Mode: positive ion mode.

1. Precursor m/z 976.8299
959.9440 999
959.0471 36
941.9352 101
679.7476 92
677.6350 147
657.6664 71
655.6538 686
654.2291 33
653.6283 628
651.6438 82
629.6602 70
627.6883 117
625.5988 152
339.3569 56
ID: Best ion formula, uncertain: C63H110NO6+. RT = 70.9 min

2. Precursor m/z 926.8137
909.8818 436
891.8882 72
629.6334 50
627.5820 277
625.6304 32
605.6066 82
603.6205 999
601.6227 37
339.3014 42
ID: Best ion formula, uncertain: C59H108NO6+. RT = 71.1 min

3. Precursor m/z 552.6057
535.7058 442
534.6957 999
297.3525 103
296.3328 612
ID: Best ion formula, uncertain: C37H78NO+. RT = 71.5 min

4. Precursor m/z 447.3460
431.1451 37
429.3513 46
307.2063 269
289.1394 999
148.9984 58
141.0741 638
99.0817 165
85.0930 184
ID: Best ion formula, uncertain: C28H47O4+. Much of the strong signal is not assigned to this ion. RT = 68.7 min

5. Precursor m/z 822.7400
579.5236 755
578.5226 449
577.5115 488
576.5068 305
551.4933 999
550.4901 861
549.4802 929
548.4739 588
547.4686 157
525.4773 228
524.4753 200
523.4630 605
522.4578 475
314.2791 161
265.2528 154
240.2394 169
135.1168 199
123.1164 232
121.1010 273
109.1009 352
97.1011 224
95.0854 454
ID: Small ions: 135.1168 C10H15+, 123.1164 C9H15+, 121.1010 C9H13+, 109.1009 C8H13+, 97.1011 C7H13+, 95.0854 C7H11+. RT = 70.0 min

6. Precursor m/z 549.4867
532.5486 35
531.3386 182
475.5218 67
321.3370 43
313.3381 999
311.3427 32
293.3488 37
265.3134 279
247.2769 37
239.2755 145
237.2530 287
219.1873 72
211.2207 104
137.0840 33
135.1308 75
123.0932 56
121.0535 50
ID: Composition C35H65O4+; not identified further. A better scan would help confirm this. RT = 71.5 min

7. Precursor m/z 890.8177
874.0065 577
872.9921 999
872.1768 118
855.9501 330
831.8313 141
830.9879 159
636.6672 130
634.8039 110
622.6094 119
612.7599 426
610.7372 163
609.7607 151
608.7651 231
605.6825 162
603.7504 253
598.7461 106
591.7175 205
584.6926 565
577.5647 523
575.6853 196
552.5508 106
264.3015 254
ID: Best ion formula, uncertain: C56H108NO6+. RT = 69.8 min

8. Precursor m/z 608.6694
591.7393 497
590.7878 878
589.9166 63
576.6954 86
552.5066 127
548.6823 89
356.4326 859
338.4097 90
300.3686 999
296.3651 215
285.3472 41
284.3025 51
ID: Best ion formula, uncertain: C41H86NO+. RT = 68.7 min

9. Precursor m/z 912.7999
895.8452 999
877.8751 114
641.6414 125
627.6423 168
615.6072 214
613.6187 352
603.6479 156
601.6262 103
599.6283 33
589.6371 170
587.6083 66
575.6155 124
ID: Best ion formula, uncertain: C58H106NO6+. RT = 70.5 min

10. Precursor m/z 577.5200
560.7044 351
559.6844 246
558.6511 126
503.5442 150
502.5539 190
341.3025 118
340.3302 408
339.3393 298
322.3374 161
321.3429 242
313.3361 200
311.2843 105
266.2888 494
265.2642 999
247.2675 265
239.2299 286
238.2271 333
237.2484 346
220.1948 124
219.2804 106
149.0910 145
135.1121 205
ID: Composition C37H69O4+; not identified further. A better scan would help confirm this. RT = 69.7 min

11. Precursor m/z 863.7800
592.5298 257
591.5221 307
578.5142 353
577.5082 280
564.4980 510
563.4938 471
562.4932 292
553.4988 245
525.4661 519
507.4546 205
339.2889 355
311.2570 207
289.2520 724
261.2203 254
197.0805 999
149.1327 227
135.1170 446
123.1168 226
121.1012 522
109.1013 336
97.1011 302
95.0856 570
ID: Small ions: 149.1327 C11H17+, 135.1170 C10H15+, 123.1168 C9H15+, 121.1012 C9H13+, 109.1013 C8H13+, 97.1011 C7H13+, 95.0856 C7H11+. RT = 70.3 min

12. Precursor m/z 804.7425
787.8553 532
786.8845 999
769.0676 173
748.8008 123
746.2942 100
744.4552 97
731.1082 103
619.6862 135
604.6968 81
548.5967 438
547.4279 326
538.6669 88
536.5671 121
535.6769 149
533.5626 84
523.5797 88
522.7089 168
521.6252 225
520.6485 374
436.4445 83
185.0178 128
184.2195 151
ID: Best ion formula, uncertain: C51H98NO5+. A better scan would help confirm this. RT = 70.7 min

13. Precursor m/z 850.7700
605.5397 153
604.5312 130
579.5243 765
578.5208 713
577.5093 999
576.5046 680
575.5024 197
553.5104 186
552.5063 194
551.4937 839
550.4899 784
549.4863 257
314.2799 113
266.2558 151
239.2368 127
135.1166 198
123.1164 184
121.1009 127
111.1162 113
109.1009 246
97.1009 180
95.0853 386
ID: Best ion formula, uncertain: C53H102NO6+. What was isolated is the M+2 isotope of that ion. RT = 70.7 min

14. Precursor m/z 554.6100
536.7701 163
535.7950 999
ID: Likely inorganic or metal-containing ion. RT = 69.2 min

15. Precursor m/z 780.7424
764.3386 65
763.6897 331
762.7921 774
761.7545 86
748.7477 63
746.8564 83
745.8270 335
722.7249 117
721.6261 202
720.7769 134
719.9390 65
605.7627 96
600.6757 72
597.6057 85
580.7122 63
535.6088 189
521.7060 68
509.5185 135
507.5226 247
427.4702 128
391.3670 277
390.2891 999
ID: Best ion formula, uncertain: C49H98NO5+. RT = 71.0 min

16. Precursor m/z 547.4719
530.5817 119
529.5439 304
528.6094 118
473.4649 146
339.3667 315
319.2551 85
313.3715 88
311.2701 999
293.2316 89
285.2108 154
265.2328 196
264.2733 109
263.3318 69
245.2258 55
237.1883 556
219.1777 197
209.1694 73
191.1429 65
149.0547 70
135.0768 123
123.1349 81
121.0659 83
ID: Composition C35H63O4+; not identified further. A better scan would help confirm this. Much of the strong signal is not assigned to this ion. RT = 69.0 min

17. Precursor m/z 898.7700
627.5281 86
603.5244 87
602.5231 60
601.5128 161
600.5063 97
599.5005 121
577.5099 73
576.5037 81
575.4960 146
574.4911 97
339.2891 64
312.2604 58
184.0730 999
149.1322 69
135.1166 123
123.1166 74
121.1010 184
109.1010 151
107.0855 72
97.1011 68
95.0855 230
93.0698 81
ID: Small ions: 149.1322 C11H17+, 135.1166 C10H15+, 123.1166 C9H15+, 121.1010 C9H13+, 109.1010 C8H13+, 107.0855 C8H11+, 97.1011 C7H13+, 95.0855 C7H11+, 93.0698 C7H9+. RT = 69.6 min

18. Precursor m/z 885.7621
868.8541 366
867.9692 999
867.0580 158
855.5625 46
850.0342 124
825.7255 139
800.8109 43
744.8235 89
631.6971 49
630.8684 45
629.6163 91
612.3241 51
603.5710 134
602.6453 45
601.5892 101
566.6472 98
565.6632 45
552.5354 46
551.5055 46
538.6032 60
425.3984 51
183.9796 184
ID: Best ion formula, uncertain: C55H101N2O6+. This ion alone may not settle the call. RT = 69.1 min

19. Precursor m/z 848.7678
831.8280 185
603.6031 286 C41H79O2+
577.5997 406
575.5720 336 C39H75O2+
550.1898 53
549.5572 999 C37H73O2+
ID: Ion C53H102NO6+, likely [M+NH4]+ of C53H98O6; structure open. Likely class: Glycerolipids. A better scan would help confirm this. RT = 70.4 min

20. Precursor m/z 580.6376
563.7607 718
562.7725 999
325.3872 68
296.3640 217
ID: Likely inorganic or metal-containing ion. RT = 70.9 min

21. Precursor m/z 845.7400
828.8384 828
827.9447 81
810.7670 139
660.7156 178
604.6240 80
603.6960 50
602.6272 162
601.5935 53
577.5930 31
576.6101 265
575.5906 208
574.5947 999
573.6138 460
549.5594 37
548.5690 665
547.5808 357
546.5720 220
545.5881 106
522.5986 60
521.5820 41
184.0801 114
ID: Best ion formula, uncertain: C53H98NO6+. What was isolated is the M+1 isotope of that ion. RT = 68.9 min

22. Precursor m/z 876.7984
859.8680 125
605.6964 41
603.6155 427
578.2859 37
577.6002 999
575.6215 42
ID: Composition C55H106NO6+; not identified further. A better scan would help confirm this. RT = 71.1 min

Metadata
Species: Homo sapiens
Instrument: LTQ Orbitrap Velos
Run details: time: 0 h; extract: MPLEx chloroform/methanol, lipid phase; method: lipidomics, positive mode, LC-MS/MS, LTQ Orbitrap Velos; material: primary human airway epithelial cells; treatment: icMERS-CoV infection
Title: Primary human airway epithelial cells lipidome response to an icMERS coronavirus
